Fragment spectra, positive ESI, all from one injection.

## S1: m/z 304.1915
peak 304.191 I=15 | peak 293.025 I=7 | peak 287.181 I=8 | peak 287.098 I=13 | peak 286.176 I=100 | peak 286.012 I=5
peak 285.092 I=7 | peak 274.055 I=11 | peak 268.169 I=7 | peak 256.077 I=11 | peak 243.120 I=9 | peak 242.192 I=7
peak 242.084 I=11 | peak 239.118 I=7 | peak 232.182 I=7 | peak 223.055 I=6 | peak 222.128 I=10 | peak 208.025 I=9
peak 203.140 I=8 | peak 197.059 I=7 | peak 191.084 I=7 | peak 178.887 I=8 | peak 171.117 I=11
Tentative composition C18H26NO3+. This scan alone may not settle the call. Retention 204 s.

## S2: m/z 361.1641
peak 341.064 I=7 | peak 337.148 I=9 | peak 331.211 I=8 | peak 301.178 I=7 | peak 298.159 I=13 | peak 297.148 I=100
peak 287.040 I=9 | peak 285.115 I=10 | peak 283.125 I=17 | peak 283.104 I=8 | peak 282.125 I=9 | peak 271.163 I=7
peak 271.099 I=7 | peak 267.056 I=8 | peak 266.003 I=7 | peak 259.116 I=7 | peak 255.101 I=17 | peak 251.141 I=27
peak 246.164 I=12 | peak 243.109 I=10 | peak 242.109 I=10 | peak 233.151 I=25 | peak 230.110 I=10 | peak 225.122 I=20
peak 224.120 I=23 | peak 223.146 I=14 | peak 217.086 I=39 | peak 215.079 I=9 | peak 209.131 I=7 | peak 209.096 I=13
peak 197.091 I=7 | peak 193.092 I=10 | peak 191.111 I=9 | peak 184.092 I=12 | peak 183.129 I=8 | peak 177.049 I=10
Likely formula C20H24O6 ([M+H]+, ion C20H25O6+). Estimated probability 0.78. Retention 224 s.
Peak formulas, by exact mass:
- 209.096: C15H13O+
- 217.086: C13H13O3+
- 224.120: C16H16O+•
- 255.101: C16H15O3+
- 297.148: C19H21O3+ (CH2O2 + H2O lost)

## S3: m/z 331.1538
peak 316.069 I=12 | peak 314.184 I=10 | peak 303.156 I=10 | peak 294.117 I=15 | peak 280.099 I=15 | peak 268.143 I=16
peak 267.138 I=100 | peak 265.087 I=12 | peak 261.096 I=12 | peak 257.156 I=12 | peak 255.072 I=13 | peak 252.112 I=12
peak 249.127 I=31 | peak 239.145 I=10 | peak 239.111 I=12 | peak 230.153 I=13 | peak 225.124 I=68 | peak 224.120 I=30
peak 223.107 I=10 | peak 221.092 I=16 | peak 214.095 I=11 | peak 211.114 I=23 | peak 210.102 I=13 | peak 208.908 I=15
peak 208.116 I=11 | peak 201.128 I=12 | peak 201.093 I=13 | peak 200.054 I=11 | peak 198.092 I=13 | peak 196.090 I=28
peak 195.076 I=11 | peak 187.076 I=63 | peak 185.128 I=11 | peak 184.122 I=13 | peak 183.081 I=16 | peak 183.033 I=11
Likely formula C19H22O5 ([M+H]+, ion C19H23O5+). Retention 225 s.

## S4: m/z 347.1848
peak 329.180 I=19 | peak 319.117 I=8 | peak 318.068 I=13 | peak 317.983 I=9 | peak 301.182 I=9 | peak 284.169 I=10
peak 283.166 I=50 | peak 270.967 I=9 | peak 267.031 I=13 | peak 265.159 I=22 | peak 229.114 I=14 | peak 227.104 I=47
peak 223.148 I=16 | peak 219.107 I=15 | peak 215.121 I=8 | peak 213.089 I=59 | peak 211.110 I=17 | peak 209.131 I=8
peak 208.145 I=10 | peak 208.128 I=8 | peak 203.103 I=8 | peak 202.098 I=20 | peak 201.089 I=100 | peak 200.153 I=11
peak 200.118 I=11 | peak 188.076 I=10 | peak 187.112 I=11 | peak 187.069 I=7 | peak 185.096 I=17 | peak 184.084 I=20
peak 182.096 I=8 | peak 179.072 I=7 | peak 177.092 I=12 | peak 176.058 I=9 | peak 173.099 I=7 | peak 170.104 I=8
Likely formula C20H26O5 ([M+H]+, ion C20H27O5+). Much of the strong signal is not assigned to this ion. Retention 254 s.

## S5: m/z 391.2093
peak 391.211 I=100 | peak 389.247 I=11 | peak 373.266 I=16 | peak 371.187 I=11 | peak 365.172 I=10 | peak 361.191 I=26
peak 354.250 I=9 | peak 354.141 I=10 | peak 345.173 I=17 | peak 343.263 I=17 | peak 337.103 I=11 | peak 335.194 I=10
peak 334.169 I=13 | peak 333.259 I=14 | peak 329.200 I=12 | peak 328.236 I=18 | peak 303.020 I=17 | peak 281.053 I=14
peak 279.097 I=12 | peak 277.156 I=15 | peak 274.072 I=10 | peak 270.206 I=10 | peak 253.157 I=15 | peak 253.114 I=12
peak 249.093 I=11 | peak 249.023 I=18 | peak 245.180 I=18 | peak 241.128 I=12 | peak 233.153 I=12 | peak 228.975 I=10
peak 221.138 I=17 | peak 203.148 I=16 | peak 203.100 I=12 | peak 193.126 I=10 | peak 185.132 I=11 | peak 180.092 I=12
Tentative composition C20H32NaO6+. This scan alone may not settle the call. Much of the strong signal is not assigned to this ion. Retention 256 s.

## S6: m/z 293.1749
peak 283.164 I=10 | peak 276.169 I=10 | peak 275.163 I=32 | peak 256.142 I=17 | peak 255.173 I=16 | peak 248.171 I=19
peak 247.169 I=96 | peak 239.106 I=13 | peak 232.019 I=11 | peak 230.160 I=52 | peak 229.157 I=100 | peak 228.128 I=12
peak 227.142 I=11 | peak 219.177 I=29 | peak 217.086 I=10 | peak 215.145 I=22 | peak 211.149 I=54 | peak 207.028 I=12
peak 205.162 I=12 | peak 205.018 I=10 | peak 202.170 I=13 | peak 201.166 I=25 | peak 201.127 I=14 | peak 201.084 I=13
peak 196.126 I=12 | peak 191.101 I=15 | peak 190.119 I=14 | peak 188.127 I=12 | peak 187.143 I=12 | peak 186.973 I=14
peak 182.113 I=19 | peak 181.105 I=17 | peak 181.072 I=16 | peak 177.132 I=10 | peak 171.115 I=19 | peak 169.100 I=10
The ion is C17H25O4+. Much of the strong signal is not assigned to this ion. Retention 259 s.

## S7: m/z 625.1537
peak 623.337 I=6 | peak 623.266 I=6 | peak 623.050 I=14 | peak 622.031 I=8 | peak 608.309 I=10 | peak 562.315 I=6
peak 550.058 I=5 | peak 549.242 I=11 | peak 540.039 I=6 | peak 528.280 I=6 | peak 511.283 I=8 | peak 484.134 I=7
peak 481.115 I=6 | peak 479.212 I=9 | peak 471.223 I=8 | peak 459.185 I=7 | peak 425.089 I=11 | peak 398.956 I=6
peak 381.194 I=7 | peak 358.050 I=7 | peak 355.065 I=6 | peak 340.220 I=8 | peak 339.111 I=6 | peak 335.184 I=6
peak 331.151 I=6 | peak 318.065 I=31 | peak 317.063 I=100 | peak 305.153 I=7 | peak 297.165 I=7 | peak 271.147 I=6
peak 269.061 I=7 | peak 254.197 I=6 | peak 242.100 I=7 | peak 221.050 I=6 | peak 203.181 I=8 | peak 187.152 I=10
The ion is C31H29O14+. This scan alone may not settle the call. Retention 273 s.

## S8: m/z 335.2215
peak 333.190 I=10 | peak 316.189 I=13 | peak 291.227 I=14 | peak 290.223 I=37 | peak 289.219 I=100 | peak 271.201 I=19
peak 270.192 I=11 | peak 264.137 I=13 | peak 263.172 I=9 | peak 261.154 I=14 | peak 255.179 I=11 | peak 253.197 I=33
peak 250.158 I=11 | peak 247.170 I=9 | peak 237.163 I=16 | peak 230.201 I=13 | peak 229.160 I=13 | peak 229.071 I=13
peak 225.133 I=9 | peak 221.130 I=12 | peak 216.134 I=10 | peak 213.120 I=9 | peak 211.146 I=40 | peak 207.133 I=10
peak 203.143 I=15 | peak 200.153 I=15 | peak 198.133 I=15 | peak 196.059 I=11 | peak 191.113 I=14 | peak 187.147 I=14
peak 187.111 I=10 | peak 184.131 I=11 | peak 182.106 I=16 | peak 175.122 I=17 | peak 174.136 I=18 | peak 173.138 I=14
The ion is C20H31O4+. Much of the strong signal is not assigned to this ion. Retention 276 s.

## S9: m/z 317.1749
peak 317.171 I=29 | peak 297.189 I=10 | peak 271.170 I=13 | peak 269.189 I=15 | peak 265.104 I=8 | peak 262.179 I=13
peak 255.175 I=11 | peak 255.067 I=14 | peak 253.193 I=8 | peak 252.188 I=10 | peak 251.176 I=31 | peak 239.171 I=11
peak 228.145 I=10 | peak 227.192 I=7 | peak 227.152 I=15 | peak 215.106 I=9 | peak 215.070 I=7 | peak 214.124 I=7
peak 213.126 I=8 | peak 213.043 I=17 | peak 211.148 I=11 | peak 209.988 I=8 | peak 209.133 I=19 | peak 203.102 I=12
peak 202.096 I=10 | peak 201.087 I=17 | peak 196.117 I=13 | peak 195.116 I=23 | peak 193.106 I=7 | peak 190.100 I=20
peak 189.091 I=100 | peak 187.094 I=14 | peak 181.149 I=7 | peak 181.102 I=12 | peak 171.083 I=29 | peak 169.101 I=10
The ion is C19H25O4+. Retention 278 s.

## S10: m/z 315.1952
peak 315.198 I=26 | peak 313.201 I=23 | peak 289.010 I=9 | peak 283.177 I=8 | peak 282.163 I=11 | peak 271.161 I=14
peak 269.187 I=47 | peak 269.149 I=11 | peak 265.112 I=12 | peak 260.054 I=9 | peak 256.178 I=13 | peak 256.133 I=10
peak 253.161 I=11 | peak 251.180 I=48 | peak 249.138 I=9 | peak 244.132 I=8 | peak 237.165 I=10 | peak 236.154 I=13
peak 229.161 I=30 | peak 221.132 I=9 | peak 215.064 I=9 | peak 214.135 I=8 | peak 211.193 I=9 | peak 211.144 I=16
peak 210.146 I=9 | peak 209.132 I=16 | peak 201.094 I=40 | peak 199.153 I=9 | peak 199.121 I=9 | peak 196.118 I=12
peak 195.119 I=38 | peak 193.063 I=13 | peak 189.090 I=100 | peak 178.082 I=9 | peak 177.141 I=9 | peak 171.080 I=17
The ion is C20H27O3+. Retention 280 s.

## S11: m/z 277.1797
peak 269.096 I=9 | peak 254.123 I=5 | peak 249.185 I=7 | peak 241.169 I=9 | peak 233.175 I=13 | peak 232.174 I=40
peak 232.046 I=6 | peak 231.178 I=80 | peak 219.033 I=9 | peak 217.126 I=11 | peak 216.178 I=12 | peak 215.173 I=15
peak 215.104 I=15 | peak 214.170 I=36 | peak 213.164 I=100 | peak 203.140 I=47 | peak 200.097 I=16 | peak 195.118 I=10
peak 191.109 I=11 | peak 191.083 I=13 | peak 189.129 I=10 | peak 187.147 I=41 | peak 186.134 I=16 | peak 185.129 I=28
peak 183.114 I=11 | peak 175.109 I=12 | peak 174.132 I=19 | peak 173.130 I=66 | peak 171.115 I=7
The ion is C17H25O3+. Much of the strong signal is not assigned to this ion. Retention 288 s.

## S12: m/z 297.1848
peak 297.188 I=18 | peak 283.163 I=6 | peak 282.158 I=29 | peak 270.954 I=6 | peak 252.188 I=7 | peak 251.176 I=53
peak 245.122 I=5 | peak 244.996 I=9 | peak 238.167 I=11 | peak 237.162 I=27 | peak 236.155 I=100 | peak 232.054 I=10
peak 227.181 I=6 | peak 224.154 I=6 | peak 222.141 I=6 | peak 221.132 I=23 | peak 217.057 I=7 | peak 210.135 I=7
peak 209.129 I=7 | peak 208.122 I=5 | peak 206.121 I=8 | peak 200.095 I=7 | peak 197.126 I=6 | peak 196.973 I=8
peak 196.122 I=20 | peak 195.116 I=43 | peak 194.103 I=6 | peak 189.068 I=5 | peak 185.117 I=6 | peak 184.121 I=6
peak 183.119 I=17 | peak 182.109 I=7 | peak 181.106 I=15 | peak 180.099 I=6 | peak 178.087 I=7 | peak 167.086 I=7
The ion is C20H25O2+. Retention 290 s.

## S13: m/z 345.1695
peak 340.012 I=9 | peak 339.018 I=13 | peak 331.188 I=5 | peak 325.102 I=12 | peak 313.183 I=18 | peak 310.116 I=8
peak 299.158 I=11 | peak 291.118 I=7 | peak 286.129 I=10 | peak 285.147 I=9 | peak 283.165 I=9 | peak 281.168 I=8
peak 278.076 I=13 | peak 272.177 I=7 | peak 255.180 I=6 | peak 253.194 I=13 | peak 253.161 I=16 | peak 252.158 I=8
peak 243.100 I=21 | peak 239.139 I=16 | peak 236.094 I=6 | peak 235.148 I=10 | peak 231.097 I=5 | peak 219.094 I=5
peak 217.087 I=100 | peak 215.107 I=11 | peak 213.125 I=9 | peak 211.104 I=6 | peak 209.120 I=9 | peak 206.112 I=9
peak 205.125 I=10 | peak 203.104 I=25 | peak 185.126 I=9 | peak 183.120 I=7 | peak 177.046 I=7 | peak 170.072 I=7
The ion is C20H25O5+. Retention 291 s.

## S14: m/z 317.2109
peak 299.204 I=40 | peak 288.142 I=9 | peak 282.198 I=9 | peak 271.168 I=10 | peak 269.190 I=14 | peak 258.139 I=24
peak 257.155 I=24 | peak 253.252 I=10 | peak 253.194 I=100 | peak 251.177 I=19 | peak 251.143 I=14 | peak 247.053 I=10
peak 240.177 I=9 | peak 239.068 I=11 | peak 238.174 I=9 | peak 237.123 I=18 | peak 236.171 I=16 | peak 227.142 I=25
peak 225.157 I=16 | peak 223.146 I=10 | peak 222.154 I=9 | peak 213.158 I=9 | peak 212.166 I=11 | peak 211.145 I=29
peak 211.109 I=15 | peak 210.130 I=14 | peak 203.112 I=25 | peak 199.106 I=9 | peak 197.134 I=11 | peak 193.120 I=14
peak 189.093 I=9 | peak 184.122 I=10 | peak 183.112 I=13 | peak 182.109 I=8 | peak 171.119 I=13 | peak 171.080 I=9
Likely formula C20H28O3 ([M+H]+, ion C20H29O3+). Retention 295 s.

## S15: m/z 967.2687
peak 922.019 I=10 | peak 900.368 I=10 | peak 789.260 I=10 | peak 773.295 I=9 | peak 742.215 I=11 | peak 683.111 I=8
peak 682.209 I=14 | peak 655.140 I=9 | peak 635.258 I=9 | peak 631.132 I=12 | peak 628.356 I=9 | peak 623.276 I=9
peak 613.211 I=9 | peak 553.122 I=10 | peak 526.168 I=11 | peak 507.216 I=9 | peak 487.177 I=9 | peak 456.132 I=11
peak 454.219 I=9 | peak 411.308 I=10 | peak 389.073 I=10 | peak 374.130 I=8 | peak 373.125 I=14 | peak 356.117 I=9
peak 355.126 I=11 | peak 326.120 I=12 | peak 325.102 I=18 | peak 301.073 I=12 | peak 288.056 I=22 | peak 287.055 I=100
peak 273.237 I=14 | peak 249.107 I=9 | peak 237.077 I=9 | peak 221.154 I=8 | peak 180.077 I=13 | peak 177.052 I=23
Tentative composition C41H52NaO25+. Estimated probability 0.54. Retention 295 s.
Peak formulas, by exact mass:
- 177.052: C8H10NaO3+
- 221.154: C14H21O2+
- 287.055: C15H11O6+
- 373.125: C18H22NaO7+
- 507.216: C33H31O5+
- 773.295: C37H50NaO16+

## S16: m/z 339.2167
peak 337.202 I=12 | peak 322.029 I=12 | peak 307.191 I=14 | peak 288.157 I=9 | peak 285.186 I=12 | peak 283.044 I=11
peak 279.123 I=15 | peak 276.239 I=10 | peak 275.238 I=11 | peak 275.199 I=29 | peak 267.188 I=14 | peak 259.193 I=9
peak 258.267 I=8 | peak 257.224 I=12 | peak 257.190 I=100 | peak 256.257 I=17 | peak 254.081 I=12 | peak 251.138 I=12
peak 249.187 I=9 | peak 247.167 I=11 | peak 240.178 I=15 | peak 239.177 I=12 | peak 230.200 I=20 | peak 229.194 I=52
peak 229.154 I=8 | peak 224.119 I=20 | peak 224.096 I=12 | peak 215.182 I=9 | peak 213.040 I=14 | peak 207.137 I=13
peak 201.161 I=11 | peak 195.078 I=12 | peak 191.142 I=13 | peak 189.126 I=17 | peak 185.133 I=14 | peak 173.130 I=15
Likely formula C19H30O5 ([M+H]+, ion C19H31O5+). Retention 295 s.

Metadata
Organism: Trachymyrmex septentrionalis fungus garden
Instrument: maXis
Study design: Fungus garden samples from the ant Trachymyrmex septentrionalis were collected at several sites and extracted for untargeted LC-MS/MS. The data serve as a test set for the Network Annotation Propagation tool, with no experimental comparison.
Method: C18 reversed phase, ESI, maXis Q-TOF
Material: fungus garden
Extract: dichloromethane/methanol
Dataset: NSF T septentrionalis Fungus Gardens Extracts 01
